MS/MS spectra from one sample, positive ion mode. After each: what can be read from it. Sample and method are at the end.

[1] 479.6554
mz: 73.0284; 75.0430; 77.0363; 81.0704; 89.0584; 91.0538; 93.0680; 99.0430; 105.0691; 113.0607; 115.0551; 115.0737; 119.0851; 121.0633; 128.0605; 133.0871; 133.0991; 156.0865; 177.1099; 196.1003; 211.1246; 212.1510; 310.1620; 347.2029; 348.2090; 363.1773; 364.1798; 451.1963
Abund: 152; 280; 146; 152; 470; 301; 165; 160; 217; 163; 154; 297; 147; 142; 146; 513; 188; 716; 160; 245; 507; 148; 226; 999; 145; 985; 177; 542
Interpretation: Fragments with one fitting formula: 81.0704 C6H9+, 73.0284 C3H5O2+. No confident formula. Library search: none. tR 3.9 min.

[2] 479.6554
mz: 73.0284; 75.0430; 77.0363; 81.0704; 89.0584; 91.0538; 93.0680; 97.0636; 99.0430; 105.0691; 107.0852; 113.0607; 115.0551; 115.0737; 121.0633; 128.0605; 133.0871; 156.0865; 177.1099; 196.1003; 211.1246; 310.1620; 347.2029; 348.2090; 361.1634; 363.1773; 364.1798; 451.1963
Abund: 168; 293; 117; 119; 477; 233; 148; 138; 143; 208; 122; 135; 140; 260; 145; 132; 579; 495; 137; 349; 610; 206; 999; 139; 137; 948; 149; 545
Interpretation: Fragments with one fitting formula: 107.0852 C8H11+, 81.0704 C6H9+, 73.0284 C3H5O2+. No confident formula. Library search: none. tR 4.0 min.

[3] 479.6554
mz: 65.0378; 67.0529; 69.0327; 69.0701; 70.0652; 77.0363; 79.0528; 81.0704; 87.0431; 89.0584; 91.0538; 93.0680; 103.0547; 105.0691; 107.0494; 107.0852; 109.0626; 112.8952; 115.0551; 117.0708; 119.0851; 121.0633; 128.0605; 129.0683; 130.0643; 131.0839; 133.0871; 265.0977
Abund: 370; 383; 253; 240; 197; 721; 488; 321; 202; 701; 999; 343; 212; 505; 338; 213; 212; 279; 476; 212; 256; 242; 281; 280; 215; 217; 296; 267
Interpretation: Fragments with one fitting formula: 107.0852 C8H11+, 107.0494 C7H7O+, 103.0547 C8H7+, 81.0704 C6H9+, 70.0652 C4H8N+, 69.0701 C5H9+. Possible markers: 70.0652 (proline immonium). No confident formula. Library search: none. tR 3.9 min.

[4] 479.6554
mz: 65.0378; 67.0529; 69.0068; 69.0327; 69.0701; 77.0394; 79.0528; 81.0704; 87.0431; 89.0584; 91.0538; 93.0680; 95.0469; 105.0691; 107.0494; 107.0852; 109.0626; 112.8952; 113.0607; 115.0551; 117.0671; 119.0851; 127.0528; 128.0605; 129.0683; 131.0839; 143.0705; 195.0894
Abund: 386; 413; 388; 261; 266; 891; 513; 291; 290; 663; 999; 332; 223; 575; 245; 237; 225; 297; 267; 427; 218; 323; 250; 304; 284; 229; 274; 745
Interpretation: Fragments with one fitting formula: 143.0705 C7H11O3+, 107.0852 C8H11+, 107.0494 C7H7O+, 81.0704 C6H9+, 69.0701 C5H9+. No confident formula. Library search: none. tR 4.0 min.

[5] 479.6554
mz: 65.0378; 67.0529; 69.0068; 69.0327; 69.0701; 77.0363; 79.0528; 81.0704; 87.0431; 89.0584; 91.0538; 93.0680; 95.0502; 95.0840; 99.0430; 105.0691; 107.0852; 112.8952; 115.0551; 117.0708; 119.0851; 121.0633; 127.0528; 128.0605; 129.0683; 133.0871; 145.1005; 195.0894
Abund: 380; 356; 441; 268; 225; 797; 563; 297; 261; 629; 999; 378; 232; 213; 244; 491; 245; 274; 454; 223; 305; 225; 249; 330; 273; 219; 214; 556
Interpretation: Fragments with one fitting formula: 107.0852 C8H11+, 81.0704 C6H9+, 69.0701 C5H9+. No confident formula. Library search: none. tR 3.9 min.

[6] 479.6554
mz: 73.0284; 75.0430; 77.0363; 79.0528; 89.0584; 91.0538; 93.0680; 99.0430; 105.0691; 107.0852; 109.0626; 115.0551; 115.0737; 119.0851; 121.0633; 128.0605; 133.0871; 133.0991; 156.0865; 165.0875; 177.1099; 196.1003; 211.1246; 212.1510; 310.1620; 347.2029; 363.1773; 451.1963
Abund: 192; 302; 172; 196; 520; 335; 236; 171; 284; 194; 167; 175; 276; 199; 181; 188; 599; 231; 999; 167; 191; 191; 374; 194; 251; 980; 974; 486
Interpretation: Fragments with one fitting formula: 107.0852 C8H11+, 73.0284 C3H5O2+. No confident formula. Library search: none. tR 3.9 min.

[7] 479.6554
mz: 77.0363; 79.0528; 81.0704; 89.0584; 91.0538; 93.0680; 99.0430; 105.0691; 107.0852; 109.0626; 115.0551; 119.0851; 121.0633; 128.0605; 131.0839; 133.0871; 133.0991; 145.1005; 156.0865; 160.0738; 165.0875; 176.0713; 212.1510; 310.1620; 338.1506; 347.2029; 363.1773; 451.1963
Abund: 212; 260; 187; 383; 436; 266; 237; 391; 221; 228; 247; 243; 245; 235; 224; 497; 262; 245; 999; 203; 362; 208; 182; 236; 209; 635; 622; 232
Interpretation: Fragments with one fitting formula: 107.0852 C8H11+, 81.0704 C6H9+. No confident formula. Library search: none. tR 3.9 min.

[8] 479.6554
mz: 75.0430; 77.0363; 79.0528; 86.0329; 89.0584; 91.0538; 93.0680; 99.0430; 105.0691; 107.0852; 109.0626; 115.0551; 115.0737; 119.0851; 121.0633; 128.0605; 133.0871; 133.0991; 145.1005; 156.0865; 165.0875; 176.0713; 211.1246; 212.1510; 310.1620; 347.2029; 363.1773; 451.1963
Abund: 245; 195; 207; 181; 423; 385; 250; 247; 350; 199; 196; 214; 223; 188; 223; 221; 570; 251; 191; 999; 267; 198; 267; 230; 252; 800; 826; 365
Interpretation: Fragments with one fitting formula: 107.0852 C8H11+. No confident formula. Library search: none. tR 3.9 min.

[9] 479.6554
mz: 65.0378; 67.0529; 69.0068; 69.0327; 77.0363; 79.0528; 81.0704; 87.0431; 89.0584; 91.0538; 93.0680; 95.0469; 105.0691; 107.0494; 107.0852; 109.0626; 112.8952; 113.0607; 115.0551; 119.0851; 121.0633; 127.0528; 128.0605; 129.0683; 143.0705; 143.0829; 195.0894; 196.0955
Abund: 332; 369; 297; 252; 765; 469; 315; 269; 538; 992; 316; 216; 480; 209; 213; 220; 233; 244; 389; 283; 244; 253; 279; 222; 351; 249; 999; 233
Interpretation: Fragments with one fitting formula: 143.0705 C7H11O3+, 107.0852 C8H11+, 107.0494 C7H7O+, 81.0704 C6H9+. No confident formula. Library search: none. tR 4.0 min.

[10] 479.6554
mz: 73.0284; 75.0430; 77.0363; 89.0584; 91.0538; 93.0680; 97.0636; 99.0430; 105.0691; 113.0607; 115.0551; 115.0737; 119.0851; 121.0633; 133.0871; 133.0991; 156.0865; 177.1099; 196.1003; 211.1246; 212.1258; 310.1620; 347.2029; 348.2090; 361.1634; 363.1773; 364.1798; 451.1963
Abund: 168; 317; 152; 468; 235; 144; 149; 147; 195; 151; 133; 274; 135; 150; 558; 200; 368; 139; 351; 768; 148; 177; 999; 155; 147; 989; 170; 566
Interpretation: Fragments with one fitting formula: 73.0284 C3H5O2+. No confident formula. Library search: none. tR 4.0 min.

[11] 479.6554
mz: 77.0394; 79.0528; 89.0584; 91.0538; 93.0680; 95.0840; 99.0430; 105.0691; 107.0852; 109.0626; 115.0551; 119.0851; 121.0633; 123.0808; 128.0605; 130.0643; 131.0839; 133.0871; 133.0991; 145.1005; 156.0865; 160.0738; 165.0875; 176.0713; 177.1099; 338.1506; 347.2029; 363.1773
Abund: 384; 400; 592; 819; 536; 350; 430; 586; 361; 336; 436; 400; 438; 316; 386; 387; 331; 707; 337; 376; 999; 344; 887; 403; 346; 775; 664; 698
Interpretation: Fragments with one fitting formula: 123.0808 C8H11O+, 107.0852 C8H11+. No confident formula. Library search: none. tR 3.9 min.

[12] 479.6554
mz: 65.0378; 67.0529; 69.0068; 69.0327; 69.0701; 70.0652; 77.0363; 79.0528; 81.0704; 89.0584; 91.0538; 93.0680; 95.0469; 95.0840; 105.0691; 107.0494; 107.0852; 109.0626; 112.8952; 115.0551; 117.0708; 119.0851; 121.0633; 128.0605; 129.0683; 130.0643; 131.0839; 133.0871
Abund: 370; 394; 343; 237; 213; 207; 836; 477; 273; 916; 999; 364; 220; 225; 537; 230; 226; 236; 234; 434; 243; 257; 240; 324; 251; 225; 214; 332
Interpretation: Fragments with one fitting formula: 107.0852 C8H11+, 107.0494 C7H7O+, 81.0704 C6H9+, 70.0652 C4H8N+, 69.0701 C5H9+. Possible markers: 70.0652 (proline immonium). No confident formula. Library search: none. tR 3.9 min.

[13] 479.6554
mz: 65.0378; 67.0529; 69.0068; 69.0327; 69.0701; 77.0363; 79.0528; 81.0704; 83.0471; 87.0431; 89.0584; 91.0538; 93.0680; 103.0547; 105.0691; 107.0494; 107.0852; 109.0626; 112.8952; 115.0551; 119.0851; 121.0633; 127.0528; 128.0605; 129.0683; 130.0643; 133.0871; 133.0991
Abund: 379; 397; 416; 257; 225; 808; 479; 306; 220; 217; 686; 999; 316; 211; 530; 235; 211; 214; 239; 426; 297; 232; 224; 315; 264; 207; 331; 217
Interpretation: Fragments with one fitting formula: 107.0852 C8H11+, 107.0494 C7H7O+, 103.0547 C8H7+, 81.0704 C6H9+, 69.0701 C5H9+. No confident formula. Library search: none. tR 3.9 min.

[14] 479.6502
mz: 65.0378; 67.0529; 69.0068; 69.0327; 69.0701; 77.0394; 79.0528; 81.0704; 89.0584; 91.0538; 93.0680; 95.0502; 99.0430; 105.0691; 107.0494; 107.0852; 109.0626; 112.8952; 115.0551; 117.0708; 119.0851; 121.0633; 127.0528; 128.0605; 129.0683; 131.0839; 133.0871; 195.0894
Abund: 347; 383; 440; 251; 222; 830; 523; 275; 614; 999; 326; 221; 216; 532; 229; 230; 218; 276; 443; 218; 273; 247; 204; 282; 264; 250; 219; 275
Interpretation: Fragments with one fitting formula: 107.0852 C8H11+, 107.0494 C7H7O+, 81.0704 C6H9+, 69.0701 C5H9+. No confident formula. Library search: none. tR 3.9 min.

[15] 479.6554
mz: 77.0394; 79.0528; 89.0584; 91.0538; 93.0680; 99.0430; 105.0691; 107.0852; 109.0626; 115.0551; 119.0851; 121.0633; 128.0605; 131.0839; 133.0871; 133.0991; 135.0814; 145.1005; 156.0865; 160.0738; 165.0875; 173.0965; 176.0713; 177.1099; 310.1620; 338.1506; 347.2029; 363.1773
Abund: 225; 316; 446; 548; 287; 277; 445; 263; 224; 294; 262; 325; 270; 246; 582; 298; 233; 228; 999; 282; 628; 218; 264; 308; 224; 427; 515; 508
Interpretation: Fragments with one fitting formula: 107.0852 C8H11+. No confident formula. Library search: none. tR 3.9 min.

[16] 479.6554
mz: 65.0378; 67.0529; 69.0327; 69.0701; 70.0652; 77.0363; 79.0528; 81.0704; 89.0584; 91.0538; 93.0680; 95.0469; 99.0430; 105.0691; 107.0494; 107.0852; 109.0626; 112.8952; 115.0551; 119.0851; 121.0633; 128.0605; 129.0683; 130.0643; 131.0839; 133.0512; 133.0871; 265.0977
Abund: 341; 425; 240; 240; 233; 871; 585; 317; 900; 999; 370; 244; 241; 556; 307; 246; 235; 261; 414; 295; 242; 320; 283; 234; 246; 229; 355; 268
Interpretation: Fragments with one fitting formula: 133.0512 C6H5N4+, 107.0852 C8H11+, 107.0494 C7H7O+, 81.0704 C6H9+, 70.0652 C4H8N+, 69.0701 C5H9+. Possible markers: 70.0652 (proline immonium). No confident formula. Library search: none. tR 3.9 min.

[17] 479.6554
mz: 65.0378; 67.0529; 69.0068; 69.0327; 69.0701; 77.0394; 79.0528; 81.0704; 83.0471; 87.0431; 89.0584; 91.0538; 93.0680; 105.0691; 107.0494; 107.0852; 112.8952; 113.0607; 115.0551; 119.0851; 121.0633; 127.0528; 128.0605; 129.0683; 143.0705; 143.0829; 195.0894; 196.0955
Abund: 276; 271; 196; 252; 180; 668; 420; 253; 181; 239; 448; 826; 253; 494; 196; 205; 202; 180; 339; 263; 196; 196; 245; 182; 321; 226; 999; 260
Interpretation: Fragments with one fitting formula: 143.0705 C7H11O3+, 107.0852 C8H11+, 107.0494 C7H7O+, 81.0704 C6H9+, 69.0701 C5H9+. No confident formula. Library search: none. tR 4.0 min.

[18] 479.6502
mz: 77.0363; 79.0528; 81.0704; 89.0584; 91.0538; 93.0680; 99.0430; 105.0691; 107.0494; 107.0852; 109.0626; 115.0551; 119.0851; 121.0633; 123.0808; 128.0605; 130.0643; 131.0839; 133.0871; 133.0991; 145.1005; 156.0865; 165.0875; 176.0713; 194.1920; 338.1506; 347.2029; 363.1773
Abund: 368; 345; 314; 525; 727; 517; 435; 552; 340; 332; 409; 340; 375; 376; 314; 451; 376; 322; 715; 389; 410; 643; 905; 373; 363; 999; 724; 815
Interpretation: Fragments with one fitting formula: 123.0808 C8H11O+, 107.0852 C8H11+, 107.0494 C7H7O+, 81.0704 C6H9+. No confident formula. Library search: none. tR 3.9 min.

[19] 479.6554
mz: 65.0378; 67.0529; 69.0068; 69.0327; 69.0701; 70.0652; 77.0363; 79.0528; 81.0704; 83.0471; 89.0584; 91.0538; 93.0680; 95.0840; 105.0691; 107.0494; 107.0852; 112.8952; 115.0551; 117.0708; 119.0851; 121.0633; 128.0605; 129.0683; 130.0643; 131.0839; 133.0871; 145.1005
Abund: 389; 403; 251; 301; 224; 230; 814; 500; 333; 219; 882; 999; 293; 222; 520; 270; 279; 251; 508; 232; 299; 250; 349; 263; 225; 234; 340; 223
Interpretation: Fragments with one fitting formula: 107.0852 C8H11+, 107.0494 C7H7O+, 81.0704 C6H9+, 70.0652 C4H8N+, 69.0701 C5H9+. Possible markers: 70.0652 (proline immonium). No confident formula. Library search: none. tR 3.9 min.

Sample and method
Species named by the depositors: Water
Material: river water passive sampler extract
Method: in-house method, reversed-phase LC-HRMS
